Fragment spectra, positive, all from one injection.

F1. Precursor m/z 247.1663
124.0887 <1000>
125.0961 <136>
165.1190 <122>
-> Tentative composition C12H19N6+. A better scan would help confirm this. Some main peaks are unassigned, so the spectrum may be mixed. Retention 284 s.

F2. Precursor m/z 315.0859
155.1084 <12>
168.0047 <16>
173.0832 <8>
183.0406 <8>
187.9602 <9>
215.0967 <6>
231.9942 <8>
243.0647 <17> [C14H11O4+ (loss of C3H4O2)]
250.8261 <8>
256.7929 <7>
257.0454 <30>
263.9267 <10>
271.0634 <6>
272.0683 <180> [C15H12O5+•]
285.0447 <7>
286.3586 <12>
291.9022 <6>
300.0622 <318> [C16H12O6+•]
300.2209 <8>
315.0862 <1000> [C17H15O6+ precursor]
-> Tentative composition C17H15O6+. A better scan would help confirm this. Retention 285 s.

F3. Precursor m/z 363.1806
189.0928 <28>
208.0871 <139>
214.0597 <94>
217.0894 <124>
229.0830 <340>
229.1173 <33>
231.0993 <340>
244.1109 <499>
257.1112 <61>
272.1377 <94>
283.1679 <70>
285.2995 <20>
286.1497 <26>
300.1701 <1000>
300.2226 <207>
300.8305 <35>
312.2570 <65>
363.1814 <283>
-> Composition C20H27O6+; not identified further. A better scan would help confirm this. Retention 287 s.

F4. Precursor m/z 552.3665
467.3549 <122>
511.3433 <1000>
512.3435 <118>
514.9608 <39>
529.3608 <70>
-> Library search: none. Formula candidates: C34H50NO5+, score 0.11. Retention 297 s.

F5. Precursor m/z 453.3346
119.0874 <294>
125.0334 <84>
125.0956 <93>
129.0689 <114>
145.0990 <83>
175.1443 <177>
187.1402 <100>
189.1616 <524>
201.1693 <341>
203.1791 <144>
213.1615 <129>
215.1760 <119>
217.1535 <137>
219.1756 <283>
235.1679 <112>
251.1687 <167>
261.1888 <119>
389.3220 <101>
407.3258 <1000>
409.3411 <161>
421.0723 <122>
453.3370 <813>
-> Composition C30H45O3+; not identified further. Retention 313 s.

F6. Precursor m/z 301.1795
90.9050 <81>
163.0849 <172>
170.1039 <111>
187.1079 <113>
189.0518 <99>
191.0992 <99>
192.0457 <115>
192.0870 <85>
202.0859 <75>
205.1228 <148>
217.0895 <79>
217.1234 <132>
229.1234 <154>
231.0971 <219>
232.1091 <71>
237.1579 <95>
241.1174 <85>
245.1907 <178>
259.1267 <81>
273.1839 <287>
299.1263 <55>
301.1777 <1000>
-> Tentative composition C19H25O3+. Retention 320 s.

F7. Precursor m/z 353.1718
134.8462 <11>
213.9839 <10>
307.1644 <124> [C19H24NaO2+ (loss of CH2O2)]
307.1976 <8>
309.1835 <32> [C19H26NaO2+ (loss of CO2)]
348.3255 <7>
349.3503 <11>
353.1707 <1000> [C20H26NaO4+ precursor]
-> Tentative composition C20H26NaO4+. A better scan would help confirm this. Retention 326 s.

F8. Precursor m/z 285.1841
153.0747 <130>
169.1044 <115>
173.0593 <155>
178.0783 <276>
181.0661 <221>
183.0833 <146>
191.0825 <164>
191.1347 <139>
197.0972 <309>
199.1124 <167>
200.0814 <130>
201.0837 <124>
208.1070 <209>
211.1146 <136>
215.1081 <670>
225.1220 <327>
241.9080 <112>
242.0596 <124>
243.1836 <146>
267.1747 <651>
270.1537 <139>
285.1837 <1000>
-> Tentative composition C19H25O2+. May be an in-source fragment. Retention 328 s.

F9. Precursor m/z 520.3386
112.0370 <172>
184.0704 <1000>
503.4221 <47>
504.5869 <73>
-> Composition C26H51NO7P+; not identified further. A better scan would help confirm this. Retention 331 s.

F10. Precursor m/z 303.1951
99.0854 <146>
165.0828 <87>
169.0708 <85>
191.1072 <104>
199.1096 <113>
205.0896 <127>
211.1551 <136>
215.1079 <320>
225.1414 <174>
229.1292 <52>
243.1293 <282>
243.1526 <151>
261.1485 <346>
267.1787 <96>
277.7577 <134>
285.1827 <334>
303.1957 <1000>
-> C19H27O3+; most likely C19H26O3 as [M+H]+. No structure assigned. Retention 331 s.

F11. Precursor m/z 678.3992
163.8694 <47>
179.1028 <47>
211.1149 <39>
215.1115 <43>
225.1297 <66>
233.0854 <45>
246.1535 <42>
267.1726 <367> [C19H23O+]
268.1725 <64>
275.1270 <70> [C16H19O4+]
285.1843 <794> [C19H25O2+]
286.1914 <138> [C19H26O2+•]
303.1966 <240> [C22H25N+•]
307.1649 <174>
310.1774 <59>
313.1855 <49> [C13H29O8+]
331.1921 <917> [C23H25NO+•]
332.1904 <87>
348.2187 <135>
349.2190 <93>
353.1737 <1000> [C22H25O4+]
354.1702 <126> [C21H24NO4+]
-> [2M+NH4]+ of C20H26O4; a weak lead is Carnosol, CC(C)c1cc2c(c(O)c1O)C13CCCC(C)(C)C1CC2OC3=O or something close to it. Class: Prenol lipids. This ion alone may not settle the call. Retention 333 s.

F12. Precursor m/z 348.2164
123.1138 <39>
173.0583 <68> [C11H9O2+ (loss of C9H21NO2)]
183.0821 <63>
191.1089 <68>
197.0962 <167>
203.1100 <77>
215.1053 <391> [C14H15O2+ (loss of C6H15NO2)]
217.1229 <143> [C14H17O2+ (loss of C6H13NO2)]
225.1217 <114>
239.1414 <44> [C17H19O+ (loss of C3H11NO3)]
239.1858 <39>
242.1224 <41>
243.1414 <242>
245.1502 <55>
257.1899 <58> [C18H25O+ (loss of C2H5NO3)]
267.1719 <289>
275.1257 <61> [C16H19O4+ (loss of C4H11N)]
285.1858 <1000> [C19H25O2+ (loss of CH5NO2)]
286.1924 <70>
289.1369 <143>
303.1959 <161> [C19H27O3+ (loss of CH3NO)]
331.1906 <580> [C20H27O4+ (loss of NH3)]
-> Likely Carnosol, CC(C)c1cc2c(c(O)c1O)C13CCCC(C)(C)C1CC2OC3=O or a close isomer (C20H26O4, [M+NH4]+). Retention 334 s.
Structure candidates for C20H26O4 [M+NH4]+, most likely first: Carnosol, CC(C)c1cc2c(c(O)c1O)C13CCCC(C)(C)C1CC2OC3=O: 0.49; CC(C)c1cc(O)c2c(c1O)C1CC3C(C)(C)CCCC23C(=O)O1: 0.12; CC(C)c1c(O)cc2c(c1O)C1CC3C(C)(C)CCCC23C(=O)O1: 0.05; not listed: 0.34

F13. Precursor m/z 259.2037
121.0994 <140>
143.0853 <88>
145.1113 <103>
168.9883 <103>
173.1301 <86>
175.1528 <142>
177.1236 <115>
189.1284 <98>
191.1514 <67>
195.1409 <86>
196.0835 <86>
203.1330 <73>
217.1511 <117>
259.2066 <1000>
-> Tentative composition C18H27O+. A better scan would help confirm this. Retention 337 s.

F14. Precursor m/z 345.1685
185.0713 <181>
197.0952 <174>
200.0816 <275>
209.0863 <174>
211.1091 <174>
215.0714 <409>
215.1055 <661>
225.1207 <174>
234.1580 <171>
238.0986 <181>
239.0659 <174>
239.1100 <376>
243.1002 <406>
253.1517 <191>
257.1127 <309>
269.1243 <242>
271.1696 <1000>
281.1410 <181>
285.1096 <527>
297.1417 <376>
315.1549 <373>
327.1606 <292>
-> Composition C20H25O5+; not identified further. Retention 339 s.

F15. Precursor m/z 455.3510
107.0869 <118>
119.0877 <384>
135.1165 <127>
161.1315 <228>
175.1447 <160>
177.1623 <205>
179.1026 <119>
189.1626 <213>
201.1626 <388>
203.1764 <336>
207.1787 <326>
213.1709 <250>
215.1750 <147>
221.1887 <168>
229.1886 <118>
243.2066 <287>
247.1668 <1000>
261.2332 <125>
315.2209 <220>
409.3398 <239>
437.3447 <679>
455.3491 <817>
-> Composition C30H47O3+; not identified further. Some main peaks are unassigned, so the spectrum may be mixed. Retention 342 s.

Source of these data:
Organism or sample type: Rosmarinus officinalis
Acquired on: Maxis II qTOF
Method: Maxis II qTOF
Setting: plant zone 1
Material: stem
Dataset: Rosmarinus officinalis - Rosemary plant - 3D molecular cartography
